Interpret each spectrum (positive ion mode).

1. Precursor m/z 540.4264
**big peaks [>40%]** 540.4224 [C31H58NO6+ (precursor)] 523.4009 [C31H55O6+ loss of NH3]
**mid-size peaks [10-40%]** 253.1065 [C13H17O5+] 191.1045
**small peaks [<10%]** 165.0899 [C10H13O2+] 235.0973 [C13H15O4+] 211.0963 [C11H15O4+] 271.1197 505.3875 [C31H53O5+ loss of H2O + NH3] 522.3680
Interpretation: Tentative composition C31H58NO6+. RT 2.8 min.

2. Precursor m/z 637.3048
**big peaks [>40%]** 637.3081 [C33H51O8P2+ (precursor)] 581.2426 [C29H43O8P2+ loss of C4H8]
**mid-size peaks [10-40%]** 525.1832 [C25H35O8P2+]
**small peaks [<10%]** 393.0848 [C15H23O8P2+] 337.0271 184.0726 533.2396 619.4254
Interpretation: Tentative composition C33H51O8P2+. This ion alone may not settle the call. RT 2.6 min.

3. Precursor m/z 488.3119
**big peaks [>40%]** 488.3133 [C23H48NNaO6P+ (precursor)] 445.2680 [C21H43NaO6P+ loss of C2H5N]
**small peaks [<10%]** 427.2588 [C21H41NaO5P+ loss of C2H7NO] 453.3501 176.9902 471.3635
Interpretation: A weak lead: LPE O-18:1, C23H48NO6P, [M+Na]+. RT 2.9 min.

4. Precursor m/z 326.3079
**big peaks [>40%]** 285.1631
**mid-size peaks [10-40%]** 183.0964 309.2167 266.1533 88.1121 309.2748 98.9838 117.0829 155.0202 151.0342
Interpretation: Fragments with one fitting formula: 88.1121 C5H14N+. RT 2.7 min.

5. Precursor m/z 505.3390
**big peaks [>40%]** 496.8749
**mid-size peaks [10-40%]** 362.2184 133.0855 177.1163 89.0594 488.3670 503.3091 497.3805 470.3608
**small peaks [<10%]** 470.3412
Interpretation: Fragments with one fitting formula: 89.0594 C4H9O2+. RT 3.6 min.

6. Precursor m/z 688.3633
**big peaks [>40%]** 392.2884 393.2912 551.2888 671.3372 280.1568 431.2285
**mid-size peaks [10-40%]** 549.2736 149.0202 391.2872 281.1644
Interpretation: Neutral losses: NH3 to 671.3372. RT 3.6 min.

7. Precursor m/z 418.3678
**big peaks [>40%]** 383.3305 [C27H43O+ loss of H2O + NH3] 418.3652 [C27H48NO2+ (precursor)]
**mid-size peaks [10-40%]** 365.3243 401.3406 [C27H45O2+ loss of NH3] 161.1314 [C12H17+]
**small peaks [<10%]** 383.2987 253.1939 400.3580 [C27H46NO+ loss of H2O] 297.2428 159.1185
Interpretation: C27H48NO2+; most likely C27H44O2 as [M+NH4]+. No structure assigned. RT 2.6 min.
Chance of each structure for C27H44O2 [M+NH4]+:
- 3beta-hydroxy-5-cholesten-26-al, CC(C=O)CCCC(C)C1CCC2C3CC=C4CC(O)CCC4(C)C3CCC12C, p=7%
- 24-oxocholesterol (LMST01010133), CC(C)C(=O)CCC(C)C1CCC2C3CC=C4CC(O)CCC4(C)C3CCC12C, p=4%
- CC(C)CC=CC(C)C1CCC2C3CC(O)C4=CC(O)CCC4(C)C3CCC12C, p=4%
- 22-ketocholesterol, CC(C)CCC(=O)C(C)C1CCC2C3CC=C4CC(O)CCC4(C)C3CCC12C, p=4%
- none of these, p=81%

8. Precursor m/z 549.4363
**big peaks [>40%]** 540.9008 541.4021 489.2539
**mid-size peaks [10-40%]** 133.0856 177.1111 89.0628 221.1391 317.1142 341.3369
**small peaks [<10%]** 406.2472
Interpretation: Tentative composition C30H61O8+. RT 3.6 min.

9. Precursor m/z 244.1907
**big peaks [>40%]** 244.1925 [C13H26NO3+ (precursor)] 226.1804 [C13H24NO2+ loss of H2O] 181.1607 227.1623 163.1465
**mid-size peaks [10-40%]** 208.1694 [C13H22NO+ loss of 2 H2O] 121.1000 [C9H13+] 97.1020 [C7H13+] 227.1873 180.1696
Interpretation: C13H26NO3+; most likely C13H25NO3 as [M+H]+. No structure assigned. This scan alone may not settle the call. RT 3.2 min.
Chance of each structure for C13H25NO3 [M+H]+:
- N-Undecanoylglycine, CCCCCCCCCCC(=O)NCC(=O)O, p=33%
- none of these, p=67%

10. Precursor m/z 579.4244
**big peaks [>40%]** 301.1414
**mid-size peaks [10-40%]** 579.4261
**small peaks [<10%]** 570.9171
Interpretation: Candidate ion formulas, none certain: C34H59O7+ (70% of fragment height). RT 2.7 min.

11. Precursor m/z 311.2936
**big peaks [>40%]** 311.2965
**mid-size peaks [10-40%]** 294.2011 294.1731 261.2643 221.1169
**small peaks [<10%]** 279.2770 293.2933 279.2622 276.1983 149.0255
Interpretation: No confident match or formula. RT 3.2 min.

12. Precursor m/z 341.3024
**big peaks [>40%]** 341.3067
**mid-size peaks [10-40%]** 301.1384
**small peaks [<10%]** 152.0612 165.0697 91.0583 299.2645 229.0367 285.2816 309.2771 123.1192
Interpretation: Tentative composition C21H41O3+. This scan alone may not settle the call. RT 3.7 min.

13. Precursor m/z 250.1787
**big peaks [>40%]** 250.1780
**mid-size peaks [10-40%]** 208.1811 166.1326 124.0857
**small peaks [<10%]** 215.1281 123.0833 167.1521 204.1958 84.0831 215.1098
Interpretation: [M+Na]+ of C13H25NO2; a weak lead is 13-aminotridec-8-enoic acid, NCCCCC=CCCCCCCC(=O)O or something close to it. This ion alone may not settle the call. RT 3.2 min.

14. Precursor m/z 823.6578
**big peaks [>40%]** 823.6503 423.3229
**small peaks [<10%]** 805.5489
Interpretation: Tentative composition C54H88NaO4+. This scan alone may not settle the call. RT 3.7 min.

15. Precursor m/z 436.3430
**big peaks [>40%]** 436.3427 [C26H46NO4+ (precursor)] 391.2841 [C24H39O4+ loss of C2H7N]
**mid-size peaks [10-40%]** 149.0232 [C8H5O3+]
**small peaks [<10%]** 167.0337 [C8H7O4+] 377.1224 419.3749 279.1554 401.3319 419.3080 419.3387
Interpretation: C26H46NO4+; most likely C26H42O4 as [M+NH4]+. No structure assigned. This scan alone may not settle the call. RT 2.9 min.

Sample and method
Source: Mus musculus
This injection: genotype: RAGE knockout; material: macrophages; method: QTOF positive mode
Data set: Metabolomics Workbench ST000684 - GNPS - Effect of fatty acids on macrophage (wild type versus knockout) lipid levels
